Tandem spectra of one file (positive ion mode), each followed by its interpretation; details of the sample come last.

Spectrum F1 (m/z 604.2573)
120.0800:2 124.0760:2[C7H10NO+] 213.0278:1 299.1417:2 301.1544:13 395.2079:1 432.2310:3 450.2162:2 463.2697:4[C27H35N4O3+ (loss of C3H4NNaO2S)] 464.2713:2 470.2285:2 489.2504:5[C25H37N4O4S+ (loss of C5H2NNaO)] 503.2358:4[C27H34N3NaO5+•] 529.2260:3[C30H33N4O3S+ (loss of H6NNaO2)] 544.2619:2[C29H37N4NaO5+•] 547.2397:6 548.2368:4 560.2677:7 573.2150:11 574.2207:5 575.2236:2 604.2556:100[C30H39N5NaO5S+ precursor]
Annotation?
Tentatively CNC(=O)NC(C(=O)NC(Cc1ccccc1)CC(O)C(Cc1ccccc1)NC(=O)OCc1cncs1)C(C)C (C30H39N5O5S, [M+Na]+). Another ion of the same compound would help confirm this. Estimated probability 0.58. It comes off at 4.9 min.

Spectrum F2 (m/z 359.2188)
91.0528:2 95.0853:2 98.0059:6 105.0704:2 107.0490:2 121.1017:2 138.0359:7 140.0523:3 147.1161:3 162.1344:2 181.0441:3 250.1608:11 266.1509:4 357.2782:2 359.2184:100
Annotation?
Composition C20H32NaO4+; not identified further. A better scan would help confirm this. It comes off at 5.1 min.

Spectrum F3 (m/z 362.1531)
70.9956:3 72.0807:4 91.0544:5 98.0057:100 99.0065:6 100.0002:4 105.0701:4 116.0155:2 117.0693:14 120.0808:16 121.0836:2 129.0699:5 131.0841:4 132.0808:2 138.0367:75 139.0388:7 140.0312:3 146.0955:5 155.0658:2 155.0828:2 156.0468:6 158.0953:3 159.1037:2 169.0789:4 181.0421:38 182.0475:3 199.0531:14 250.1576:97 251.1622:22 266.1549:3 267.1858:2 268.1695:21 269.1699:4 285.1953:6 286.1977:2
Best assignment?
Formula candidates: C18H24N3O3S+ (score 0.53, explains 80%). If right, neutral C18H23N3O3S, [M+H]+. Assuming C18H24N3O3S+: main product ions: 268.1695 C18H22NO+, 181.0421 C8H9N2OS+, 156.0468 C7H10NOS+, 146.0955 C10H12N+, 138.0367 C7H8NS+, 129.0699 C10H9+, 117.0693 C9H9+, 98.0057 C4H4NS+, 91.0544 C7H7+. It comes off at 5.1 min.

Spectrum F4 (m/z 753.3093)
98.0061:7[C4H4NS+] 113.0600:3 154.0320:3 155.0269:14[C6H7N2OS+] 172.0423:8[C7H10NO2S+] 185.0741:4[C8H13N2OS+] 203.0844:44 204.0873:5 205.0831:3 211.0541:2 229.0632:50 230.0668:4 231.0616:3 250.1586:7[C18H20N+] 268.1684:2 282.1241:3 300.1371:100 301.1394:18 302.1348:6 311.1733:2 328.1314:48 329.1341:7 330.1320:2 347.1558:3 365.1703:3 382.1931:3 408.1753:2 426.1843:24 427.1862:7 428.1843:2 507.2415:2 595.2566:4 751.3006:2
What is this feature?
Tentatively CC(C)C(NC(=O)N(C)Cc1csc(C(C)(O)CO)n1)C(=O)NC(Cc1ccccc1)CC(O)C(Cc1ccccc1)NC(=O)OCc1cncs1 (C37H48N6O7S2, [M+H]+). Class: Carboxylic acids and derivatives. Estimated probability 0.63. It comes off at 4.9 min.
Candidates for C37H48N6O7S2 [M+H]+, with the chance of each: CC(C)C(NC(=O)N(C)Cc1csc(C(C)(O)CO)n1)C(=O)NC(Cc1ccccc1)CC(O)C(Cc1ccccc1)NC(=O)OCc1cncs1 (0.63) | CC(C)C(NC(=O)N(C)Cc1csc(C(C)(C)OO)n1)C(=O)NC(Cc1ccccc1)CC(O)C(Cc1ccccc1)NC(=O)OCc1cncs1 (0.08) | other (0.29)

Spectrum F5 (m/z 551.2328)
91.0539:9[C7H7+] 98.0055:100[C4H4NS+] 99.0084:6 105.0691:9[C8H9+] 116.0165:17[C4H6NOS+] 117.0692:18[C9H9+] 129.0703:17[C10H9+] 143.0802:56[C6H11N2O2+] 144.0823:6 146.0958:40[C10H12N+] 147.0986:5 155.0841:7[C12H11+] 156.0114:21[C6H6NO2S+] 158.0972:9 188.0514:29[C11H10NS+] 217.1337:9[C13H17N2O+] 233.1303:12[C10H21N2O2S+] 241.0988:10[C11H17N2O2S+] 245.1297:5[C11H21N2O2S+] 249.1506:11[C12H25O3S+] 250.1594:19 251.1509:7 266.1565:6[C15H24NOS+] 330.1307:16[C22H20NS+] 331.1279:5[C17H19N2O5+] 347.1578:27 348.1439:15 349.1452:8 392.2322:35[C24H30N3O2+ (loss of C5H5NO3S)] 393.2342:9 472.2056:9[C28H30N3O2S+ (loss of CH5NO3)] 489.2302:53[C28H33N4O2S+ (loss of CH2O3)] 490.2345:20 491.2137:5 507.2408:23[C28H35N4O3S+ (loss of CO2)] 508.2415:12
What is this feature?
Tentatively CC(C)C1NC(=O)N(C(Cc2ccccc2)CC(O)C(Cc2ccccc2)NC(=O)OCc2cncs2)C1=O (C29H34N4O5S, [M+H]+). Estimated probability 0.68. It comes off at 5.4 min.
Candidates for C29H34N4O5S [M+H]+, with the chance of each: CC(C)C1NC(=O)N(C(Cc2ccccc2)CC(O)C(Cc2ccccc2)NC(=O)OCc2cncs2)C1=O (0.68) | CC(C)C1NC(=O)N(C(Cc2ccccc2)CC(O)C(Cc2ccccc2)N(Cc2cncs2)C(=O)O)C1=O (0.05) | other (0.27)

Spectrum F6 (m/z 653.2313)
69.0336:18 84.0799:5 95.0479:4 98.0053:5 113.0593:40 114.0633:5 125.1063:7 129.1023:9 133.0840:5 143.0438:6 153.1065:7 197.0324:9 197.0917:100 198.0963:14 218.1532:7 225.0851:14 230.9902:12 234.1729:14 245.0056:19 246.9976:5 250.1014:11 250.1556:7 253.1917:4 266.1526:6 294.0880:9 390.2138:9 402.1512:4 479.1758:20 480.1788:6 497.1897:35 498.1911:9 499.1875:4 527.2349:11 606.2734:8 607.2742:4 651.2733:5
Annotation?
By mass alone: 143.0438 C5H7N2O3+, 129.1023 C6H13N2O+, 125.1063 C7H13N2+, 113.0593 C6H9O2+, 69.0336 C4H5O+. It comes off at 5.0 min.

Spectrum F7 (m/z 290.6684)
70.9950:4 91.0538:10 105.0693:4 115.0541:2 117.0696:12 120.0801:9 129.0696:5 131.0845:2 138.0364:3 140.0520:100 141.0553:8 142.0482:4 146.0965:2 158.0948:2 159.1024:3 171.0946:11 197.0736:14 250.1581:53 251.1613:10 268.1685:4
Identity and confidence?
No annotation. It comes off at 5.1 min.

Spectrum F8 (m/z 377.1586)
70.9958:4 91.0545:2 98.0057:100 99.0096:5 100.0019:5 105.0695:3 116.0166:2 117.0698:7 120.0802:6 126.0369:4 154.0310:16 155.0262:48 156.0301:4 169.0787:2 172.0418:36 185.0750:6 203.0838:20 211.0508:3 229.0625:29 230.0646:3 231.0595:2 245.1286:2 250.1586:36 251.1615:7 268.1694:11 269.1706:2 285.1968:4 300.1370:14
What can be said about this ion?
By mass alone: 117.0698 C9H9+. It comes off at 4.9 min.

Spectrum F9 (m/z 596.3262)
98.0043:22 119.0869:8 129.0639:6 138.0353:14 146.0937:6 155.0267:54[C6H7N2OS+] 156.0486:6 169.0794:6[C8H13N2S+] 175.1499:6[C10H23S+] 180.0987:28 181.1047:10 187.0894:35[C8H15N2OS+] 201.1638:10[C15H21+] 213.0703:40 250.1565:26[C10H24N3O2S+] 251.1635:14[C15H23O3+] 266.1297:10 268.1692:20 284.1404:100[C13H22N3O2S+] 285.1461:15 285.1964:63 286.1389:7 286.1998:6 294.1296:6[C19H20NS+] 303.1661:9 312.1373:30 339.2672:8[C24H35O+] 375.2066:6[C24H27N2O2+] 392.2284:7[C19H30N5O4+] 410.2399:17 411.2488:8 414.2959:17[C24H38N4O2+•] 578.3127:7[C32H44N5O3S+ (loss of H2O)] 596.3273:14[C32H46N5O4S+ precursor]
What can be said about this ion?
[M+H]+ of C32H45N5O4S; a weak lead is CC(C)C(NC(=O)N(C)Cc1csc(C(C)(C)O)n1)C(=O)NC(Cc1ccccc1)CC(O)C(N)Cc1ccccc1 or something close to it. Estimated probability 0.52. It comes off at 5.3 min.
Candidates for C32H45N5O4S [M+H]+, with the chance of each: CC(C)C(NC(=O)N(C)Cc1csc(C(C)(C)O)n1)C(=O)NC(Cc1ccccc1)CC(O)C(N)Cc1ccccc1 (0.33) | CC(C)C1=NC(CN(C)C(=O)NC(C(=O)NC(Cc2ccccc2)CC(O)C(N)Cc2ccccc2)C(C)C)=CS1=O (0.04) | CC(C)c1scc(CN(C)C(=O)NC(C(=O)NC(Cc2ccccc2)CC(O)C(N)Cc2ccccc2)C(C)C)[n+]1[O-] (0.03) | other (0.60)

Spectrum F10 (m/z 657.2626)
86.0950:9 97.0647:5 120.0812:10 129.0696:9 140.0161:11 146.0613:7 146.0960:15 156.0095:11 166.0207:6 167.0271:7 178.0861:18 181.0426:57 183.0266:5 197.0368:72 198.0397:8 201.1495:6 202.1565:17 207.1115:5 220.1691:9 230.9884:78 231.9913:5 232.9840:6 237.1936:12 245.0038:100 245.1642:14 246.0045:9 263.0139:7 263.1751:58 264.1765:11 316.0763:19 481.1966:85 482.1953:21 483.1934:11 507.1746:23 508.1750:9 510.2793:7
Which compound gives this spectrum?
By mass alone: 146.0960 C10H12N+, 129.0696 C10H9+, 97.0647 C6H9O+. It comes off at 4.8 min.

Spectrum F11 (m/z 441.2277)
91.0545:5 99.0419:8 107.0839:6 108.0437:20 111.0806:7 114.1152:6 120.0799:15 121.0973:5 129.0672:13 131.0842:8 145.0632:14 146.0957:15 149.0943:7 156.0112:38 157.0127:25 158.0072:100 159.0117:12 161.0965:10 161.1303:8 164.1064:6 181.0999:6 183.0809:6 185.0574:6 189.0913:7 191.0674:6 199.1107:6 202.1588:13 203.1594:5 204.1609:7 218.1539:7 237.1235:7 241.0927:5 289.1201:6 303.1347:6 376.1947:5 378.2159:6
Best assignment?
By mass alone: 164.1064 C10H14NO+, 157.0127 C6H5O5+, 146.0957 C10H12N+, 111.0806 C7H11O+, 91.0545 C7H7+. It comes off at 5.2 min.

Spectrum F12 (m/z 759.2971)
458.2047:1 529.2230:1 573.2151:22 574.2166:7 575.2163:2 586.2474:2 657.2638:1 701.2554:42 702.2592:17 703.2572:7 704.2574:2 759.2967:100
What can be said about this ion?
Tentative composition C37H48N6NaO6S2+. It comes off at 5.3 min.

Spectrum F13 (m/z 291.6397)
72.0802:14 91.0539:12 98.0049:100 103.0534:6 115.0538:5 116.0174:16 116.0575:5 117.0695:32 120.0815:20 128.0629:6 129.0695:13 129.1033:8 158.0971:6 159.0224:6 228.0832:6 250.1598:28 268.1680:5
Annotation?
By mass alone: 91.0539 C7H7+, 72.0802 C4H10N+. It comes off at 4.9 min.

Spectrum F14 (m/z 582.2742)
72.0811:5[C4H10N+] 98.0057:40[C4H4NS+] 117.0696:5[C9H9+] 120.0803:13 129.1016:13[C6H13N2O+] 157.0962:5[C7H13N2O2+] 169.0788:30[C8H13N2S+] 170.0807:5 217.0785:6[C12H13N2S+] 226.0996:5[C10H16N3OS+] 233.1333:4 248.1420:3 250.1583:100 251.1622:21 266.1537:8 268.1689:28 269.1719:6 285.1951:9[C18H25N2O+] 311.1744:24 312.1772:4 347.1577:22 348.1619:5 365.1681:27 366.1693:6 382.1943:20[C22H28N3OS+] 383.1995:5 408.1740:5 410.2427:4 426.1837:45[C23H28N3O3S+ (loss of C7H12N2O2)] 427.1874:12 428.1831:5[C27H26NO4+ (loss of C3H14N4OS)] 463.2505:4 481.2625:13[C27H37N4O2S+ (loss of C3H3NO3)] 482.2681:5 507.2411:7[C28H35N4O3S+ (loss of C2H5NO2)] 525.2528:6
Identity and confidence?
Tentatively CNC(=O)NC(C(=O)NC(Cc1ccccc1)CC(O)C(Cc1ccccc1)NC(=O)OCc1cncs1)C(C)C (C30H39N5O5S, [M+H]+). Class: Carboxylic acids and derivatives. Estimated probability 0.65. It comes off at 4.9 min.
Candidates for C30H39N5O5S [M+H]+, with the chance of each: CNC(=O)NC(C(=O)NC(Cc1ccccc1)CC(O)C(Cc1ccccc1)NC(=O)OCc1cncs1)C(C)C (0.65) | other (0.35)

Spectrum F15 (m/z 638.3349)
98.0050:6[C4H4NS+] 120.0810:25 124.0797:5 133.0846:10 138.0379:5 146.0939:5 155.0262:49[C6H7N2OS+] 156.0271:6 156.0470:9[C7H10NOS+] 166.0909:5 169.0800:12 187.0890:40[C8H15N2OS+] 188.0932:4 190.1220:9[C12H16NO+] 195.0563:9 213.0681:45 214.0726:10 233.1309:3 250.1570:34 251.1611:14 266.1304:24[C13H20N3OS+] 284.1419:100 285.1461:20 286.1434:4 292.1692:12[C20H22NO+] 294.1262:9 309.1953:40 310.2022:10 312.1379:38 313.1390:5 327.2057:26 328.2055:7 375.2014:6[C19H27N4O4+] 434.2451:15 435.2454:6[C27H35N2OS+] 620.3259:4[C34H46N5O4S+ (loss of H2O)]
Which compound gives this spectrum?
Likely formula C34H47N5O5S ([M+H]+, ion C34H48N5O5S+). Class: Carboxylic acids and derivatives. Estimated probability 0.80. It comes off at 4.9 min.
Candidates for C34H47N5O5S [M+H]+, with the chance of each: CC(=O)NC(Cc1ccccc1)C(O)CC(Cc1ccccc1)NC(=O)C(NC(=O)N(C)Cc1csc(C(C)(C)O)n1)C(C)C (in silico) (0.12) | CC(=O)NC(Cc1ccccc1)CC(O)C(Cc1ccccc1)NC(=O)C(NC(=O)N(C)Cc1csc(C(C)(C)O)n1)C(C)C (in silico) (0.04) | other (0.84)

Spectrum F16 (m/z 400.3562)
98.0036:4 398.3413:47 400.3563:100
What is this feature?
Tentative composition C27H46NO+. A better scan would help confirm this. It comes off at 4.9 min.

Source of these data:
Organism or sample type: Homo sapiens
MS platform: maXis
Preparation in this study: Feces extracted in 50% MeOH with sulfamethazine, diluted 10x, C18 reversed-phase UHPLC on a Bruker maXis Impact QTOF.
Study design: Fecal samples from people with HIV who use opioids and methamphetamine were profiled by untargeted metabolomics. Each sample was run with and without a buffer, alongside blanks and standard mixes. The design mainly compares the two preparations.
Material: feces
Extract: 50% methanol
Clinical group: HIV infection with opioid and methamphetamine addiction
Treatment: with buffer
Method: C18 RP-UHPLC, Bruker maXis Impact
Study: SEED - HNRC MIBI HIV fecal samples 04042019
Tags: CMI, SEED, HIV, fecal, Human
